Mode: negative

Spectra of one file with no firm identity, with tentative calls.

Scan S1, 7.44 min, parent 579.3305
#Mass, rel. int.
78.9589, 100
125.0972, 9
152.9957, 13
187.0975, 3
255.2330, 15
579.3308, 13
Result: Probably PA 25:1;O2, C28H53O10P, as [M-H]-. Confidence 0.87.
Peak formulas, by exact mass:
- m/z 78.9589 O3P-
- m/z 125.0972 C8H13O-
- m/z 152.9957 C3H6O5P-
- m/z 255.2330 C16H31O2-
- m/z 579.3308 C28H52O10P- (precursor)

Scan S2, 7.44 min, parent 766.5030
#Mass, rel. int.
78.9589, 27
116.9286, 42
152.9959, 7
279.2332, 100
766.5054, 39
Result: C42H73NO9P-; most likely C42H74NO9P as [M-H]-. No structure assigned. Confidence 0.72.
Peak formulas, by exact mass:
- m/z 78.9589 O3P-
- m/z 152.9959 C3H6O5P-
- m/z 279.2332 C18H31O2-
- m/z 766.5054 C42H73NO9P- (precursor)

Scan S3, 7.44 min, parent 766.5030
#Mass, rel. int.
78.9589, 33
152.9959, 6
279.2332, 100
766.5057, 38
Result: Tentatively the lipid PS O-36:5 (C42H74NO9P, [M-H]-). Confidence 0.54.
Peak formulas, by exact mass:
- m/z 78.9589 O3P-
- m/z 152.9959 C3H6O5P-
- m/z 279.2332 C18H31O2-
- m/z 766.5057 C42H73NO9P- (precursor)

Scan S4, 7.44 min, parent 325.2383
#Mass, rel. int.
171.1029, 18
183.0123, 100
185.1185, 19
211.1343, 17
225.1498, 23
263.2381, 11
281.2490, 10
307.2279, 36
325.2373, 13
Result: Ion formula C19H33O4-; adduct and structure open. Confidence 1.00.
Peak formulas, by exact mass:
- m/z 171.1029 C9H15O3-
- m/z 185.1185 C10H17O3-
- m/z 211.1343 C12H19O3-
- m/z 225.1498 C13H21O3-
- m/z 263.2381 C18H31O-
- m/z 281.2490 C18H33O2-
- m/z 307.2279 C19H31O3-
- m/z 325.2373 C19H33O4- (precursor)

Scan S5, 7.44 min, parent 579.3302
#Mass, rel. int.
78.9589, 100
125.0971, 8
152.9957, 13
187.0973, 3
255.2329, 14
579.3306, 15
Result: Probably PA 25:1;O2, C28H53O10P, as [M-H]-. Confidence 0.87.
Peak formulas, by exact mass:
- m/z 78.9589 O3P-
- m/z 125.0971 C8H13O-
- m/z 152.9957 C3H6O5P-
- m/z 255.2329 C16H31O2-
- m/z 579.3306 C28H52O10P- (precursor)

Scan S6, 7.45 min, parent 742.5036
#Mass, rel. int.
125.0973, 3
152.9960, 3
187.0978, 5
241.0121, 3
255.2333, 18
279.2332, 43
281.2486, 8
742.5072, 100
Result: Tentatively the lipid PS O-34:3 (C40H74NO9P, [M-H]-). This scan alone may not settle the call. Confidence 0.67.
Peak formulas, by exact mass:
- m/z 125.0973 C8H13O-
- m/z 152.9960 C3H6O5P-
- m/z 187.0978 C9H15O4-
- m/z 241.0121 C6H10O8P-
- m/z 255.2333 C16H31O2-
- m/z 279.2332 C18H31O2-
- m/z 281.2486 C18H33O2-
- m/z 742.5072 C40H73NO9P- (precursor)

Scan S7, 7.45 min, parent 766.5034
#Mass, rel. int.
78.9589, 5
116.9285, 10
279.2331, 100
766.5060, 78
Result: C42H73NO9P-; most likely C42H74NO9P as [M-H]-. No structure assigned. Class: Glycerophospholipids. Confidence 0.76.
Peak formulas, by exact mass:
- m/z 78.9589 O3P-
- m/z 279.2331 C18H31O2-
- m/z 766.5060 C42H73NO9P- (precursor)
Possible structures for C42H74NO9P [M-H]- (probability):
- CCCCCC=CCC=CCCCCCCCC(=O)OCC(COP(=O)(O)OCCNC=O)OC(=O)CCCCCCCC=CCC=CCCCCC (in silico) 0.15
- none of these 0.85

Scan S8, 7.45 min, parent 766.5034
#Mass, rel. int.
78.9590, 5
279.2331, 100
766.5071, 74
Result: Tentatively the lipid PS O-36:5 (C42H74NO9P, [M-H]-). Confidence 0.54.
Peak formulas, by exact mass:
- m/z 78.9590 O3P-
- m/z 279.2331 C18H31O2-
- m/z 766.5071 C42H73NO9P- (precursor)

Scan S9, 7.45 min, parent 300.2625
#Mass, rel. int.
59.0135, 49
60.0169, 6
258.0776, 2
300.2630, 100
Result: C18H35O3-; most likely C18H36O3 as [M-H]-. No structure assigned. The selected precursor is its M+1 isotope peak. Confidence 0.84.

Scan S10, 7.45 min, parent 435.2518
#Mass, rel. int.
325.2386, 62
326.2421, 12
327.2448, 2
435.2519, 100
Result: Tentative composition C21H40O7P-. Confidence 0.54.
Peak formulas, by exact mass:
- m/z 325.2386 C19H33O4-
- m/z 435.2519 C21H40O7P- (precursor)

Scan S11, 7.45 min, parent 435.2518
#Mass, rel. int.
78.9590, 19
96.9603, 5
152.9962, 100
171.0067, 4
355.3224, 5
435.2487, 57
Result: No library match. Tentative formulas, best first: C21H40O7P- 0.72. The first would be C21H41O7P as [M-H]-. Under C21H40O7P-: fragment formulas: 171.0067 C3H8O6P-, 152.9962 C3H6O5P-, 78.9590 O3P-.

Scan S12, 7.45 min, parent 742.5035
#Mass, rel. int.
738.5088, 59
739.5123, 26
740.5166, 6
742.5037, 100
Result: Tentative composition C40H73NO9P-. This scan alone may not settle the call.

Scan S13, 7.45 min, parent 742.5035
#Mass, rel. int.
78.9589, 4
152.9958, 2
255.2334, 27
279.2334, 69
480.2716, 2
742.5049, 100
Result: C40H73NO9P-; most likely C40H74NO9P as [M-H]-. No structure assigned. Class: Glycerophospholipids. Confidence 0.82.
Peak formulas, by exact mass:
- m/z 78.9589 O3P-
- m/z 255.2334 C16H31O2-
- m/z 279.2334 C18H31O2-
- m/z 742.5049 C40H73NO9P- (precursor)
Possible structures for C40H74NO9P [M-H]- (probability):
- CCCCCC=CCC=CCCCCCCCC(=O)OC(COC(=O)CCCCCCCCCCCCCCC)COP(=O)(O)OCCNC=O (in silico) 0.16
- none of these 0.84

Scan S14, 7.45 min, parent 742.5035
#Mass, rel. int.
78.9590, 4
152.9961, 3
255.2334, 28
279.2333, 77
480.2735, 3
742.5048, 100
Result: C40H73NO9P-; most likely C40H74NO9P as [M-H]-. No structure assigned. Class: Glycerophospholipids. Confidence 0.72.
Peak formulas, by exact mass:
- m/z 78.9590 O3P-
- m/z 255.2334 C16H31O2-
- m/z 279.2333 C18H31O2-
- m/z 742.5048 C40H73NO9P- (precursor)
Possible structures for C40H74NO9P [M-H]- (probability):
- CCCCCC=CCC=CCCCCCCCC(=O)OC(COC(=O)CCCCCCCCCCCCCCC)COP(=O)(O)OCCNC=O (in silico) 0.06
- CCCCCC=CCC=CCCCCCCCC(=O)OC(COC(=O)CCCCCCCCCCCCCCC)COP(=O)(O)OCC(N)C=O (in silico) 0.03
- none of these 0.91

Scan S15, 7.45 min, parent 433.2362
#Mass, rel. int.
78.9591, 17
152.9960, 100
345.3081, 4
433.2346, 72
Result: Probably LPA 18:2, C21H39O7P, as [M-H]-. Confidence 0.81.
Peak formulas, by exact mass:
- m/z 78.9591 O3P-
- m/z 152.9960 C3H6O5P-
- m/z 433.2346 C21H38O7P- (precursor)

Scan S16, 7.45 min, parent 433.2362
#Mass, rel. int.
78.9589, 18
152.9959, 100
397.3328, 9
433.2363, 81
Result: Probably LPA 18:2, C21H39O7P, as [M-H]-. Confidence 0.72.
Peak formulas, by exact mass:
- m/z 78.9589 O3P-
- m/z 152.9959 C3H6O5P-
- m/z 433.2363 C21H38O7P- (precursor)

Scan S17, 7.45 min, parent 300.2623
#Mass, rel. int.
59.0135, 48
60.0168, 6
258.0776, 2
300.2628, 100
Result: C18H35O3-; most likely C18H36O3 as [M-H]-. No structure assigned. The selected precursor is its M+1 isotope peak. Confidence 0.84.

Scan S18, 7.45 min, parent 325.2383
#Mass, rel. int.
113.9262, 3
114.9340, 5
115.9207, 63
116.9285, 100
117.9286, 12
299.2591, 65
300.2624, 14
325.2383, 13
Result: Tentative composition C19H33O4-. Much of the strong signal is not assigned to this ion.

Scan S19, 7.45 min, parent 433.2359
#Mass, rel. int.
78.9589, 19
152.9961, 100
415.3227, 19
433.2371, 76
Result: C21H38O7P-; most likely C21H39O7P as [M-H]-. No structure assigned. Confidence 0.89.
Peak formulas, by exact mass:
- m/z 78.9589 O3P-
- m/z 152.9961 C3H6O5P-
- m/z 433.2371 C21H38O7P- (precursor)
